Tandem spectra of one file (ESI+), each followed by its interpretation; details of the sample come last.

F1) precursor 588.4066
strong (>30%): 227.1998 [C14H27O2+] 585.4323
medium (5-30%): 95.0798 117.0900 [C6H13O2+] 199.1657 228.2032 558.0066 585.9184 586.0524 586.4367
Result: Ion formula probably C31H58NO9+. A better scan would help confirm this. Confidence 0.70. RT = 8.6 min

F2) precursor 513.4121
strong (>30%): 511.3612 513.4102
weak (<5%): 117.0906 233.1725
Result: Ion formula probably C28H58NaO6+. This ion alone may not settle the call. Much of the strong signal is not assigned to this ion. RT = 8.5 min

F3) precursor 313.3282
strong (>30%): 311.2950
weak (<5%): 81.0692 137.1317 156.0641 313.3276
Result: Ion formula probably C20H42NO+. The selected precursor is its M+1 isotope peak. RT = 8.1 min

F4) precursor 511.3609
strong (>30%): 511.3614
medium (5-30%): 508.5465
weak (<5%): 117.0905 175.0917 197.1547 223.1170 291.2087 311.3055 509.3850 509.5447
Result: Ion formula probably C27H52NaO7+. This ion alone may not settle the call. RT = 8.5 min

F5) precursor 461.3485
strong (>30%): 283.2627 [C18H35O2+] 311.2938 [C20H39O2+]
medium (5-30%): 99.1159 [C7H15+] 133.0845 143.1053 174.0013 205.1036 284.2660 312.2935 405.2911
Result: Ion formula probably C25H49O7+. A better scan would help confirm this. Confidence 0.71. RT = 8.0 min

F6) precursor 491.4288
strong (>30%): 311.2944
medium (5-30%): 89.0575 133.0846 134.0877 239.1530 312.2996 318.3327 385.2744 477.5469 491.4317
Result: Composition C28H59O6+; not identified further. A better scan would help confirm this. Much of the strong signal is not assigned to this ion. RT = 8.5 min

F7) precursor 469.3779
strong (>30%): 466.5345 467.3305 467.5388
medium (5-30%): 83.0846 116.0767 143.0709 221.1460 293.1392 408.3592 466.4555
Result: Low-mass fragments fit 143.0709 C7H11O3+, 83.0846 C6H11+. Formula: undetermined. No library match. RT = 8.6 min

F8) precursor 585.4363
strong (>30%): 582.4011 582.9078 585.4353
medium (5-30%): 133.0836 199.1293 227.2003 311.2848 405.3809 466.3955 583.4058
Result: Ion formula probably C33H61O8+. A better scan would help confirm this. RT = 8.6 min

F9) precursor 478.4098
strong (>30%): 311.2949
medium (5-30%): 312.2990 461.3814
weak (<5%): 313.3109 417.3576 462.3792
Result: Composition C26H56NO6+; not identified further. Much of the strong signal is not assigned to this ion. RT = 8.2 min

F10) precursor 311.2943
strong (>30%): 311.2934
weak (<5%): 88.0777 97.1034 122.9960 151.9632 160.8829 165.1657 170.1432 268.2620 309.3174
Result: Ion formula probably C20H39O2+. RT = 8.1 min

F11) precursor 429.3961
strong (>30%): 109.1007 [C8H13+]
medium (5-30%): 81.0705 [C6H9+] 110.1034 127.1130 267.2715 393.3699 [C26H49O2+ (loss of 2 H2O)] 394.3690 411.3840 [C26H51O3+ (loss of H2O)] 412.3821 427.3025
Result: Ion formula probably C26H53O4+. A better scan would help confirm this. Confidence 0.88. RT = 8.4 min

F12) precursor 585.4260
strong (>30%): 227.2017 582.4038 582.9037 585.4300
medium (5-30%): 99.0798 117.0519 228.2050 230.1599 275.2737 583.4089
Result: Ion formula probably C40H57O3+. A better scan would help confirm this. RT = 8.6 min

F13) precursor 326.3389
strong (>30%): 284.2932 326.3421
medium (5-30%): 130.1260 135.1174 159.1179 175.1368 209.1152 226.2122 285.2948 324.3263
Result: Formula: undetermined. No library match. RT = 8.4 min

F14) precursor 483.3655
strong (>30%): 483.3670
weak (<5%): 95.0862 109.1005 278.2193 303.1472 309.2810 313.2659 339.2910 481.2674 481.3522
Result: Ion formula probably C26H52NaO6+. A better scan would help confirm this. RT = 8.1 min

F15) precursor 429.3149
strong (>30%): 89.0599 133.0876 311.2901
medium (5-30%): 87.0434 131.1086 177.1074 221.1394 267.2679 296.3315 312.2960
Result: Low-mass fragments fit 89.0599 C4H9O2+, 87.0434 C4H7O2+. Possible markers: 89.0599 (polyethylene glycol unit). Formula: undetermined. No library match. RT = 8.0 min

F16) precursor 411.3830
strong (>30%): 109.1011 [C8H13+]
medium (5-30%): 81.0698 [C6H9+] 89.0635 110.1047 127.1130 268.2684 393.3741 [C26H49O2+ (loss of H2O)]
weak (<5%): 115.0773 128.1200 133.0889
Result: Likely formula C26H50O3 ([M+H]+, ion C26H51O3+). A better scan would help confirm this. Confidence 0.74. RT = 8.4 min.
Chance of each structure for C26H50O3 [M+H]+: 4-(oxolan-2-yl)butan-2-yl octadecanoate, CCCCCCCCCCCCCCCCCC(=O)OC(C)CCC1CCCO1: 13% | not listed: 87%

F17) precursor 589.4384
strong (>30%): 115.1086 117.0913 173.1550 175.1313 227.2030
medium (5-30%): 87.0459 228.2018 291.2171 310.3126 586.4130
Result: Low-mass fragments fit 117.0913 C6H13O2+. Formula: undetermined. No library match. RT = 8.7 min

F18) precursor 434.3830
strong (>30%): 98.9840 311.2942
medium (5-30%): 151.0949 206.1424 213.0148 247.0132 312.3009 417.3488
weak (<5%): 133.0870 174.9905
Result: Composition C24H52NO5+; not identified further. Much of the strong signal is not assigned to this ion. RT = 8.2 min

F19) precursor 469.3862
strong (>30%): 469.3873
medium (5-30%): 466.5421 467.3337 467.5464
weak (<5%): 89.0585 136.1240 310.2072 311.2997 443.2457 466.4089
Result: Ion formula probably C26H54NaO5+. This ion alone may not settle the call. RT = 8.6 min

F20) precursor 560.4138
strong (>30%): 117.0898 [C6H13O2+] 175.1323 [C9H19O3+] 557.4406 558.4418
medium (5-30%): 115.0717 115.1117 [C7H15O+] 144.1030 173.1536 [C10H21O2+] 233.1758 [C15H23NO+•] 311.2954 [C20H39O2+]
Result: Ion formula probably C37H54NO3+. A better scan would help confirm this. Confidence 0.52. RT = 8.5 min

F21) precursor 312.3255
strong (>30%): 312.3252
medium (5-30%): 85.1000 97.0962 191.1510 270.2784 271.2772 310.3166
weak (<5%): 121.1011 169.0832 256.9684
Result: Ion formula probably C20H42NO+. RT = 8.3 min

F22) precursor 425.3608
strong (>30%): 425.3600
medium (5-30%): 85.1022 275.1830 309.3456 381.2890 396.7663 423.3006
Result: Ion formula probably C26H49O4+. A better scan would help confirm this. RT = 8.6 min

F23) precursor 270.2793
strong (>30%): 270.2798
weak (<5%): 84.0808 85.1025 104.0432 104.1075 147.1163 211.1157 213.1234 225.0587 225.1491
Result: Composition C17H36NO+; not identified further. A better scan would help confirm this. RT = 8.2 min

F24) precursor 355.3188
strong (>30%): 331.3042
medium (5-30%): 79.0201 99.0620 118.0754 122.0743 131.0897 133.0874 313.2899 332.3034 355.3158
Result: Ion formula probably C22H43O3+. A better scan would help confirm this. Much of the strong signal is not assigned to this ion. RT = 8.1 min

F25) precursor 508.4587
strong (>30%): 89.0590 175.1328 [C9H19O3+] 311.2958 312.2993 491.4275 [C28H59O6+ (loss of NH3)]
medium (5-30%): 87.0444 [C4H7O2+] 157.1211 [C9H17O2+] 176.1330 227.1996 [C14H27O2+] 349.2793
Result: Likely formula C28H58O6 ([M+NH4]+, ion C28H62NO6+). A better scan would help confirm this. Confidence 0.87. RT = 8.5 min.
Chance of each structure for C28H58O6 [M+NH4]+: 2-[2-[2-[2-(2-octadecoxyethoxy)ethoxy]ethoxy]ethoxy]ethanol, CCCCCCCCCCCCCCCCCCOCCOCCOCCOCCOCCO: 36% | not listed: 64%

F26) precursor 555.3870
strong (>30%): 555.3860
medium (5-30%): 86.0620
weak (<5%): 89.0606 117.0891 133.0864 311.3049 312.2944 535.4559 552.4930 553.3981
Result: Composition C29H56NaO8+; not identified further. This ion alone may not settle the call. RT = 8.5 min

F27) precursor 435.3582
strong (>30%): 98.9832 [H4O4P+]
medium (5-30%): 141.1031 165.1635 [C12H21+] 180.9832 194.9955 196.9752 197.0091 213.0103 267.1758 433.2924
Result: [M+H]+ of C24H51O4P; best candidate, uncertain: Tris(2-ethylhexyl)phosphate, CCCCC(CC)COP(=O)(OCC(CC)CCCC)OCC(CC)CCCC. Likely class: Organic phosphoric acids and derivatives. Confidence 0.62. RT = 8.6 min.
Chance of each structure for C24H51O4P [M+H]+: Tris(2-ethylhexyl)phosphate, CCCCC(CC)COP(=O)(OCC(CC)CCCC)OCC(CC)CCCC: 62% | dodecyl dihexyl phosphate, CCCCCCCCCCCCOP(=O)(OCCCCCC)OCCCCCC: 8% | trioctyl phosphate, CCCCCCCCOP(=O)(OCCCCCCCC)OCCCCCCCC: 6% | didodecyl hydrogen phosphate, CCCCCCCCCCCCOP(=O)(O)OCCCCCCCCCCCC: 3% | not listed: 21%

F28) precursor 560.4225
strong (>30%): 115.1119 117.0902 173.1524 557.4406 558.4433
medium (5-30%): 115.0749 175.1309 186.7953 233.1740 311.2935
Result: Low-mass fragments fit 115.1119 C7H15O+. Formula: undetermined. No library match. RT = 8.6 min

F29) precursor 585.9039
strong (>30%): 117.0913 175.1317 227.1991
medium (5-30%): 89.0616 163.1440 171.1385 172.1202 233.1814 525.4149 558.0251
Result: Low-mass fragments fit 171.1385 C10H19O2+, 117.0913 C6H13O2+. Formula: undetermined. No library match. RT = 8.7 min

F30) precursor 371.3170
strong (>30%): 129.0539 [C6H9O3+] 130.0574 147.0624
medium (5-30%): 101.0592 [C5H9O2+] 112.0471 138.1385 241.1787 [C14H25O3+] 265.0382 355.0668 369.3600
Result: Ion formula probably C22H43O4+. Confidence 0.83. RT = 8.4 min

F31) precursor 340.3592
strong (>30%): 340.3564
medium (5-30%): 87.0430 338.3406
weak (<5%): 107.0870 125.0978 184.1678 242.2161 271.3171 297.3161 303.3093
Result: Ion formula probably C22H46NO+. A better scan would help confirm this. RT = 8.6 min

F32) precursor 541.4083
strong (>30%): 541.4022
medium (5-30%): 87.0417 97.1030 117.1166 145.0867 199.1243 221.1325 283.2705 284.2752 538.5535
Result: Formula: undetermined. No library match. RT = 8.6 min

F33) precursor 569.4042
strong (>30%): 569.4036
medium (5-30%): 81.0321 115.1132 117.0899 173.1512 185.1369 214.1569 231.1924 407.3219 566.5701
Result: Ion formula probably C30H58NaO8+. A better scan would help confirm this. RT = 8.5 min

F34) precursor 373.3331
strong (>30%): 311.2937 [C20H39O2+ (loss of C2H6O2)]
medium (5-30%): 83.0855 [C6H11+] 105.0459 109.0996 123.1165 [C9H15+] 267.2703 312.2985 313.2967 355.0657 371.2715
Result: Tentatively 2-(2-hydroxyethoxy)ethyl octadecanoate, CCCCCCCCCCCCCCCCCC(=O)OCCOCCO or a related isomer (C22H44O4, [M+H]+). A better scan would help confirm this. Confidence 0.50. RT = 8.3 min.
Chance of each structure for C22H44O4 [M+H]+: 2-(2-hydroxyethoxy)ethyl octadecanoate, CCCCCCCCCCCCCCCCCC(=O)OCCOCCO: 50% | 2-(2-hydroxyethoxy)ethyl 16-methylheptadecanoate, CC(C)CCCCCCCCCCCCCCC(=O)OCCOCCO: 8% | 2-(2-hydroxyethoxy)ethyl 2-octyldecanoate, CCCCCCCCC(CCCCCCCC)C(=O)OCCOCCO: 7% | not listed: 35%

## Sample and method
Organism: Homo sapiens
Acquired on: maXis
Study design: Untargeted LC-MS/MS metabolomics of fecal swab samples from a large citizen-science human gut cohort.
Material: feces
Clinical group: unhealthy (not otherwise specified)
Extract: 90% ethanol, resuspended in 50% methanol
Data set: AmericanGut3K dataset
